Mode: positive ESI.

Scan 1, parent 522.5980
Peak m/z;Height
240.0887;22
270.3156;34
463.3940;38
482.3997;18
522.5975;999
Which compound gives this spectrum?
Ion formula probably C36H76N+. Retention time: 642 s.

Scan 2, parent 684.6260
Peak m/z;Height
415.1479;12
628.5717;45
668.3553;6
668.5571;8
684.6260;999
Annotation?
Reads as inorganic or metal-containing ion. Estimated probability 0.65. Retention time: 648 s.

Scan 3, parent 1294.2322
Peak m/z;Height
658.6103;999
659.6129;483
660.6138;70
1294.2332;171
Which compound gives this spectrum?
Ion formula probably C82H162N2NaO6+. Much of the strong signal is not assigned to this ion. Retention time: 648 s.

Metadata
Organism: Tunicata
Mass spectrometer: 6545 Q-TOF LC/MS
Preparation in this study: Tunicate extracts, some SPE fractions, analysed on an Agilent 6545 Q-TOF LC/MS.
Method: Agilent 6545 Q-TOF LC/MS
Material: tunicate
Study: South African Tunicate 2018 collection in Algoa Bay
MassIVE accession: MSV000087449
